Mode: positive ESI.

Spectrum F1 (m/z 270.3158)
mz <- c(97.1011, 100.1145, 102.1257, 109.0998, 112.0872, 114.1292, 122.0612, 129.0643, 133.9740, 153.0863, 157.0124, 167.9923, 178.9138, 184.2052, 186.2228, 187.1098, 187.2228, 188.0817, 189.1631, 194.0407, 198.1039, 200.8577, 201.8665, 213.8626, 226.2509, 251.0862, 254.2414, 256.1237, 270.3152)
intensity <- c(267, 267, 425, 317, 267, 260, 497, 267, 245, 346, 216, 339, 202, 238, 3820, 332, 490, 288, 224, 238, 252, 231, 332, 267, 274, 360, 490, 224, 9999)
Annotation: Ion formula probably C18H40N+. RT = 6.8 min

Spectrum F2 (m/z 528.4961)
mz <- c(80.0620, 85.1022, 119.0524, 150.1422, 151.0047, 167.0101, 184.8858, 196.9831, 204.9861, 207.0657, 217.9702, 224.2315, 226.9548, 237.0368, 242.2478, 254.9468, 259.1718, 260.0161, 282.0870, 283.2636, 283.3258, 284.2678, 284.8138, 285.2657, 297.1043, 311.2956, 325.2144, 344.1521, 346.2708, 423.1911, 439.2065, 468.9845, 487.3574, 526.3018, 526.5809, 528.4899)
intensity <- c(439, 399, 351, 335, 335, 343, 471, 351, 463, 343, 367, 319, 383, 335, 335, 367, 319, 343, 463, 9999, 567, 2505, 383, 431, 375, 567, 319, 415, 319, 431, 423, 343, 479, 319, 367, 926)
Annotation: Ion formula probably C32H66NO4+. A better scan would help confirm this. RT = 6.8 min.
Annotated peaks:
  283.2636 C18H35O2+

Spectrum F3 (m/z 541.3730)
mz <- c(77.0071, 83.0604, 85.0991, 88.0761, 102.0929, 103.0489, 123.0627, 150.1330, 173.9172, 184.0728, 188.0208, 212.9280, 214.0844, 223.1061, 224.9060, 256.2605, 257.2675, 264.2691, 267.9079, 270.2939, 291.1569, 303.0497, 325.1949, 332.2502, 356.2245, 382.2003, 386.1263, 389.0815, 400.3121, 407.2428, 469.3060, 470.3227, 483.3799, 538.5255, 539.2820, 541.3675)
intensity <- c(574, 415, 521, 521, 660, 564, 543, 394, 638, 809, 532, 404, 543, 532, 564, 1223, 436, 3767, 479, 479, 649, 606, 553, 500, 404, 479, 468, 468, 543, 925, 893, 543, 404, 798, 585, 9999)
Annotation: Fragments with one fitting formula: 88.0761 C4H10NO+, 83.0604 C4H7N2+. RT = 6.8 min

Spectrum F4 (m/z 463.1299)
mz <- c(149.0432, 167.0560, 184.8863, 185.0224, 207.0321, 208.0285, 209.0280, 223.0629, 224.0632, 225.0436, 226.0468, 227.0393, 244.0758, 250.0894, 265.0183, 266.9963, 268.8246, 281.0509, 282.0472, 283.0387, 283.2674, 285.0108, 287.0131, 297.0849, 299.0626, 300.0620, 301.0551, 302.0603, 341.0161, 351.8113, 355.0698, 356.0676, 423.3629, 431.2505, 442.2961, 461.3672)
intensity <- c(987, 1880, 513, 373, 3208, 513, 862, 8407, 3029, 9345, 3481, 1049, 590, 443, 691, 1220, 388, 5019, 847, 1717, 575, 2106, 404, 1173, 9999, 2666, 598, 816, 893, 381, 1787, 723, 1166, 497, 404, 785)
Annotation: Fragments with one fitting formula: 167.0560 C6H7N4O2+. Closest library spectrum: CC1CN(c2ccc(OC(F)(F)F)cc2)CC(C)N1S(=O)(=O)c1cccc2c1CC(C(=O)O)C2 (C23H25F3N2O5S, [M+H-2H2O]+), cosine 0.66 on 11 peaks; too weak to name it. RT = 6.8 min

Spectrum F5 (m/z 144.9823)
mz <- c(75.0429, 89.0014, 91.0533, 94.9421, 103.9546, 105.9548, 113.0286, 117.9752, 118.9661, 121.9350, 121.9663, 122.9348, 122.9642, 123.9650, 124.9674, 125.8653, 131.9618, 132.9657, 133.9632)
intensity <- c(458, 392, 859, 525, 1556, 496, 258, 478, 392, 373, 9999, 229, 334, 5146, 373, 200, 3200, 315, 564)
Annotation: Reads as inorganic or metal-containing ion. RT = 6.9 min

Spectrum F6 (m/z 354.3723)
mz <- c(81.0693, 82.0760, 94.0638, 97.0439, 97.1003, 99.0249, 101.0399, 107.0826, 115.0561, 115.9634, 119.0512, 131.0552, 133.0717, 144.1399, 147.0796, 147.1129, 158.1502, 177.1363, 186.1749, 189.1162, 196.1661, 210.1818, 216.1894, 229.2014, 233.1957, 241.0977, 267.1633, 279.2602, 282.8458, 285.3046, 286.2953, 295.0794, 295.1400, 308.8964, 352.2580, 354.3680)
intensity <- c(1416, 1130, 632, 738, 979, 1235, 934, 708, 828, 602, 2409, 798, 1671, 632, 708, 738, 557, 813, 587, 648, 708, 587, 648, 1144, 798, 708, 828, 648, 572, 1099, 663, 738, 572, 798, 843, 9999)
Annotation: Fragments with one fitting formula: 147.1129 C6H15N2O2+, 97.1003 C7H13+, 81.0693 C6H9+. RT = 6.9 min

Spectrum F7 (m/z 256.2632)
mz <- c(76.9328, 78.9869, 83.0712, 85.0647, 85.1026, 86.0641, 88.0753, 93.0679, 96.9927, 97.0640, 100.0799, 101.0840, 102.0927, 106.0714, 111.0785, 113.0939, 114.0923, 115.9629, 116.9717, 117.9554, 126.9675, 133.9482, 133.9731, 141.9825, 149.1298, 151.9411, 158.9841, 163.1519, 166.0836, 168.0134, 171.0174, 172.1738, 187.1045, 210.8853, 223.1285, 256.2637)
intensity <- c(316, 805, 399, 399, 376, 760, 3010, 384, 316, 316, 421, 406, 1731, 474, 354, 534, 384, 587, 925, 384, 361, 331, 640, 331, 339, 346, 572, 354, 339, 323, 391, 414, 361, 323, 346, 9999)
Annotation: Ion formula probably C16H34NO+. RT = 6.9 min

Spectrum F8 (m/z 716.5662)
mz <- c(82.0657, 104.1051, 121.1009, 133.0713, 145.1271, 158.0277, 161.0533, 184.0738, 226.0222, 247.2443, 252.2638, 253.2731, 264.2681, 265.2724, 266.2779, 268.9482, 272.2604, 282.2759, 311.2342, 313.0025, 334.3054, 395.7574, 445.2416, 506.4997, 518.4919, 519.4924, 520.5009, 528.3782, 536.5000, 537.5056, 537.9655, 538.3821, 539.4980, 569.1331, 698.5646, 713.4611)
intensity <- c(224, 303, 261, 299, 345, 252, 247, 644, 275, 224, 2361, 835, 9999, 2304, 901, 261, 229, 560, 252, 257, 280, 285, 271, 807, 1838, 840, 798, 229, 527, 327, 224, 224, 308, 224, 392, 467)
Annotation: A weak lead: HexCer 34:1;O3, C40H77NO9, [M+H]+. A better scan would help confirm this. RT = 6.9 min.
Annotated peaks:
  518.4919 C34H64NO2+
  264.2681 C18H34N+

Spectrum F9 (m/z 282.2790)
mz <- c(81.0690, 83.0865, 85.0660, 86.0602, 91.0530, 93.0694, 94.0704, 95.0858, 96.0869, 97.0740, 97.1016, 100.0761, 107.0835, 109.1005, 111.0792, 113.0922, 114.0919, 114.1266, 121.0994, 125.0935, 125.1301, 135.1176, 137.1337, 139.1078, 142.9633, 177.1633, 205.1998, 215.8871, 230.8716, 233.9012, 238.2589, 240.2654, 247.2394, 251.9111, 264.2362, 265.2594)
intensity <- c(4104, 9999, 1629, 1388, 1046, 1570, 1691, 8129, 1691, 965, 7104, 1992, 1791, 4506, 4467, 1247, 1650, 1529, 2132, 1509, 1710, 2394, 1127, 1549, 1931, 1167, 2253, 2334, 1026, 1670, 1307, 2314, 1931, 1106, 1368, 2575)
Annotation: The ion is C18H36NO+. RT = 7.0 min

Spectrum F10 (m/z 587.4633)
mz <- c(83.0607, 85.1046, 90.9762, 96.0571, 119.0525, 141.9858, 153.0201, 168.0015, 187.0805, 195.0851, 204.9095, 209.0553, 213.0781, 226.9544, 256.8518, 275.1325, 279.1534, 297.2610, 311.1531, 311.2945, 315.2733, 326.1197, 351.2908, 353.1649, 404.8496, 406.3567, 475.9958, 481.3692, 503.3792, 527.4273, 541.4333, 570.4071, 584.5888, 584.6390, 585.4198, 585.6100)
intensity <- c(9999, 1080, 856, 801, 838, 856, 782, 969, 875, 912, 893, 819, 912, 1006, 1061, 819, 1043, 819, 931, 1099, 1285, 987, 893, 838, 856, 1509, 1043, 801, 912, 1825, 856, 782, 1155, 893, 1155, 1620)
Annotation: Fragments with one fitting formula: 83.0607 C4H7N2+. Tentative formulas, best first: C32H63N2O7+ 0.14. RT = 7.0 min

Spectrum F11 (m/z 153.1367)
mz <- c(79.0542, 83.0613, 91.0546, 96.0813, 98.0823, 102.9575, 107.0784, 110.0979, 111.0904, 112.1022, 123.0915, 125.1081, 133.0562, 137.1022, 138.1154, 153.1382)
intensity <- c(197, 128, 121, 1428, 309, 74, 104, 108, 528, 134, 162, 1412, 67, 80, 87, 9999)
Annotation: Losses from the precursor: C3H6 to 111.0904. Fragments with one fitting formula: 123.0915 C7H11N2+, 79.0542 C6H7+. RT = 7.0 min

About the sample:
Acquired on: maXis
This injection: time: 72 h anaerobic incubation; run type: medium control; extract: methanol; method: polar C18 reverse phase, positive ESI, maXis Q-ToF
Study: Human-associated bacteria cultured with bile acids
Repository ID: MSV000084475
